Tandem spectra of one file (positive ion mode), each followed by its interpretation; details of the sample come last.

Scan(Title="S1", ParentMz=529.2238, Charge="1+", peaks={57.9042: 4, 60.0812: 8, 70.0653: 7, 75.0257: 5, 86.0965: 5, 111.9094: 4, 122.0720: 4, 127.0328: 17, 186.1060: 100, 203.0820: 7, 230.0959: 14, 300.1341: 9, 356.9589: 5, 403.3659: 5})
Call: Fragments with one fitting formula: 86.0965 C5H12N+, 70.0653 C4H8N+, 60.0812 C3H10N+. No confident formula. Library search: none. RT = 2.5 min

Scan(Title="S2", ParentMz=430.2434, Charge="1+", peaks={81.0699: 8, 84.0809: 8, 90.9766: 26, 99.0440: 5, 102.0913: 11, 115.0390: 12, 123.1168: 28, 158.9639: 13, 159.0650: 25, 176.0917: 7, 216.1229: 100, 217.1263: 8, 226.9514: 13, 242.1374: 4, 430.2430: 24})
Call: [M+H]+ of C21H35NO8, probably COC(=O)CCC(=O)OCCN1C(C)(C)CC(OC(=O)CCC(=O)OC)CC1(C)C. RT = 2.9 min.
Assigned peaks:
  430.2430: C21H36NO8+ precursor
  216.1229: C10H18NO4+
  176.0917: C7H14NO4+
  159.0650: C7H11O4+
  123.1168: C9H15+
  115.0390: C5H7O3+
  102.0913: C5H12NO+
  99.0440: C5H7O2+
  84.0809: C5H10N+ tetrahydropyridinium (piperidine type)
  81.0699: C6H9+
Chance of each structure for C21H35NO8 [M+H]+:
  COC(=O)CCC(=O)OCCN1C(C)(C)CC(OC(=O)CCC(=O)OC)CC1(C)C, p=76%
  not listed, p=24%

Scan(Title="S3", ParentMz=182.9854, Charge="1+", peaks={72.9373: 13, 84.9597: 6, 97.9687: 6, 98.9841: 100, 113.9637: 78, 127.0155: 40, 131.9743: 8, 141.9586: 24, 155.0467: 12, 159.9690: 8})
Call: Likely inorganic or metal-containing ion. RT = 3.0 min

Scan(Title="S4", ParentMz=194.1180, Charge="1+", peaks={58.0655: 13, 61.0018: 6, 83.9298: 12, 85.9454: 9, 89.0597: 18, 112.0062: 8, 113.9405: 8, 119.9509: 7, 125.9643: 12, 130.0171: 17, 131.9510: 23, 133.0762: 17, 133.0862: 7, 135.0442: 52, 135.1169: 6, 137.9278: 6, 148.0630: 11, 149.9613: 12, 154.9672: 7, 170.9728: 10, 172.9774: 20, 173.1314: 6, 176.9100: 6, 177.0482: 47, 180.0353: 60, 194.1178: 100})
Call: The ion is C11H16NO2+. A better scan would help confirm this. Much of the strong signal is not assigned to this ion. RT = 2.8 min

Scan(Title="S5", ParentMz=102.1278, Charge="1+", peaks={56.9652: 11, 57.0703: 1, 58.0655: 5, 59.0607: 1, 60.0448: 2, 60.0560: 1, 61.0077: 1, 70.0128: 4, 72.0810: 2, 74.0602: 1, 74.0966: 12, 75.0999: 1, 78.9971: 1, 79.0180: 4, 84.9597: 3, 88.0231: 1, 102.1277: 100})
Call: Ion C6H16N+, likely [M+H]+ of C6H15N; structure open. RT = 2.6 min

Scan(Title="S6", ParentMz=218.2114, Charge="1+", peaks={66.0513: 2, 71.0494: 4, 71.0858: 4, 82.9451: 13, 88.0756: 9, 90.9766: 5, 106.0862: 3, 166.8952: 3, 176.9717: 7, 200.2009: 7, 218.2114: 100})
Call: The ion is C12H28NO2+. RT = 3.1 min

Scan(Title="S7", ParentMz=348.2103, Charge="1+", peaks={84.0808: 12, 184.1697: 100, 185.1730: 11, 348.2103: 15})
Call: Candidate ion formulas, none certain: C19H30N3OS+ (67% of fragment height). If right, neutral C19H29N3OS, [M+H]+. Assuming C19H30N3OS+: fragment formulas: 184.1697 C11H22NO+, 84.0808 C5H10N+. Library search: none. RT = 3.0 min

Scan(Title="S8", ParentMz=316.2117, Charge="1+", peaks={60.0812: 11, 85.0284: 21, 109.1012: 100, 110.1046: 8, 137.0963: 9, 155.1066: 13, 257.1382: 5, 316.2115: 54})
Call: A weak lead: CAR 9:1;O, C16H29NO5, [M+H]+. RT = 2.5 min.
Assigned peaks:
  316.2115: C16H30NO5+ precursor
  257.1382: C13H21O5+ loss of C3H9N
  155.1066: C9H15O2+
  137.0963: C9H13O+
  109.1012: C8H13+
  85.0284: C4H5O2+
  60.0812: C3H10N+

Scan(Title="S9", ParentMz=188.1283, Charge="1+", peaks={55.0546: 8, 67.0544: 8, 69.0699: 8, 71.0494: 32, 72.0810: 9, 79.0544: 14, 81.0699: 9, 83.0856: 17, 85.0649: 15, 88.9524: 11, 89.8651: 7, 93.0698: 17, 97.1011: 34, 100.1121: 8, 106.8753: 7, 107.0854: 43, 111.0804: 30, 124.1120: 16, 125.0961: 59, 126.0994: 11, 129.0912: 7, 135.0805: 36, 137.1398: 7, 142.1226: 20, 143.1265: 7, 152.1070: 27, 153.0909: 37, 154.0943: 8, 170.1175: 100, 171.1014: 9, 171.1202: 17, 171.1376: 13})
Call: [M+H]+ of C9H17NO3; best candidate, uncertain: 9-amino-9-oxononanoic acid, NC(=O)CCCCCCCC(=O)O. Class: Fatty Acyls. RT = 2.5 min.
Assigned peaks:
  171.1014: C9H15O3+ loss of NH3
  170.1175: C9H16NO2+ loss of H2O
  153.0909: C9H13O2+ loss of H2O + NH3
  152.1070: C9H14NO+ loss of 2 H2O
  142.1226: C8H16NO+ loss of CH2O2
  135.0805: C9H11O+ loss of 2 H2O + NH3
  129.0912: C7H13O2+ loss of C2H5NO
  125.0961: C8H13O+ loss of CH5NO2
  124.1120: C8H14N+ loss of CH2O2 + H2O
  111.0804: C7H11O+ loss of C2H7NO2
  107.0854: C8H11+ loss of CH7NO3
  100.1121: C6H14N+ loss of C3H4O3
  97.1011: C7H13+ loss of C2H5NO3
  93.0698: C7H9+ loss of C2H9NO3
  85.0649: C5H9O+
  83.0856: C6H11+
  81.0699: C6H9+
  79.0544: C6H7+
  72.0810: C4H10N+
  71.0494: C4H7O+
  69.0699: C5H9+
  67.0544: C5H7+
  55.0546: C4H7+
Chance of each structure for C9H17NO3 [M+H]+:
  9-amino-9-oxononanoic acid, NC(=O)CCCCCCCC(=O)O, p=50%
  8-amino-7-oxononanoic acid, CC(N)C(=O)CCCCCC(=O)O, p=7%
  8-amino-2-methyl-8-oxooctanoic acid, CC(CCCCCC(N)=O)C(=O)O, p=5%
  not listed, p=38%

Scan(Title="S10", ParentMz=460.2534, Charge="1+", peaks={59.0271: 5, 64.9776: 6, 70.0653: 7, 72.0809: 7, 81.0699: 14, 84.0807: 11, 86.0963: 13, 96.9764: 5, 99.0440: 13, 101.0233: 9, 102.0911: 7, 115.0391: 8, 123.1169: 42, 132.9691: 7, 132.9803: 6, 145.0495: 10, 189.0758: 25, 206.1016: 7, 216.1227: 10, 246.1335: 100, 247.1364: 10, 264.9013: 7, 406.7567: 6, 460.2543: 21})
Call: Tentative composition C22H38NO9+. A better scan would help confirm this. RT = 2.6 min.
Assigned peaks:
  460.2543: C22H38NO9+ precursor
  246.1335: C11H20NO5+
  216.1227: C10H18NO4+
  206.1016: C8H16NO5+
  189.0758: C8H13O5+
  145.0495: C6H9O4+
  123.1169: C9H15+
  115.0391: C5H7O3+
  102.0911: C5H12NO+
  101.0233: C4H5O3+
  99.0440: C5H7O2+
  86.0963: C5H12N+
  84.0807: C5H10N+
  81.0699: C6H9+
  72.0809: C4H10N+
  70.0653: C4H8N+

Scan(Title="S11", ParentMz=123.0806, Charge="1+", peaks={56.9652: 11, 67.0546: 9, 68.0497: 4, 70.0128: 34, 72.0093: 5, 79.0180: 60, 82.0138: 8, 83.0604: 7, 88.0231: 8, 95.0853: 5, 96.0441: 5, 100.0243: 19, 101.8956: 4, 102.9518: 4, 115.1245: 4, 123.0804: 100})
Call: Ion C8H11O+, likely [M+H]+ of C8H10O; structure open. RT = 2.9 min

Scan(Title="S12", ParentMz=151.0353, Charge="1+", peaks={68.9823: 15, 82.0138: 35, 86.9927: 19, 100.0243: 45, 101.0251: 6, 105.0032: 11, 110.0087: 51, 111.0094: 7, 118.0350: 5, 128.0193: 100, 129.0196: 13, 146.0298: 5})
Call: Reads as magnesium adduct ion (MgC5H7N2O2+). RT = 2.6 min

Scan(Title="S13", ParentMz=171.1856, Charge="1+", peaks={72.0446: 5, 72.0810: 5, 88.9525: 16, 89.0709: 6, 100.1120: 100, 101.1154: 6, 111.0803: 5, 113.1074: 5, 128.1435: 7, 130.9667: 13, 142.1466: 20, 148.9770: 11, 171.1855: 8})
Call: Ion C10H23N2+, likely [M+H]+ of C10H22N2; structure open. RT = 2.8 min.
Assigned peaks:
  171.1855: C10H23N2+ precursor
  128.1435: C8H18N+ loss of C2H5N
  113.1074: C6H13N2+ loss of C4H10
  100.1120: C6H14N+ loss of C4H9N
  72.0810: C4H10N+ loss of C6H13N
Chance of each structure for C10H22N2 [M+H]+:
  N,N,N',N'-tetraethylethene-1,2-diamine, CCN(C=CN(CC)CC)CC, p=17%
  not listed, p=83%

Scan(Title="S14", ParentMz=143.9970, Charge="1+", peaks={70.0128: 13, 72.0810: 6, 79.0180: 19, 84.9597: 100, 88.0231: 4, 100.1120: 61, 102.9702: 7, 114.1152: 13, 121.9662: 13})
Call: Likely inorganic or metal-containing ion. A better scan would help confirm this. RT = 2.9 min

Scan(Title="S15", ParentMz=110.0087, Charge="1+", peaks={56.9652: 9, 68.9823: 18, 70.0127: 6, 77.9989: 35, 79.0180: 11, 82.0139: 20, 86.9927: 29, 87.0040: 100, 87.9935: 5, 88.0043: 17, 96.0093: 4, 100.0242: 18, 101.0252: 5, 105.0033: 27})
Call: Reads as magnesium adduct ion (MgC3H4NO2+). RT = 2.5 min

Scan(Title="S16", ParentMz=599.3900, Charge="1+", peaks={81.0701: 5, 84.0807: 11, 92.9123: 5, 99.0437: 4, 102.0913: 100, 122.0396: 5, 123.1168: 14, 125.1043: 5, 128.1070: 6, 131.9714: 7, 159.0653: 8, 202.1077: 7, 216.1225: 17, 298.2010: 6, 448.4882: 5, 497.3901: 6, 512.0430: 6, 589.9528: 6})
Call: Fragments with one fitting formula: 159.0653 C7H11O4+, 128.1070 C7H14NO+, 123.1168 C9H15+, 102.0913 C5H12NO+, 84.0807 C5H10N+, 81.0701 C6H9+. Candidate ion formulas, none certain: C31H55N2O9+ (63% of fragment height). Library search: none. RT = 2.5 min

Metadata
Sample origin: Mus sp.
Acquired on: Q Exactive
Sample: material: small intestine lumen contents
Title: Mice GI lumen contents
Repository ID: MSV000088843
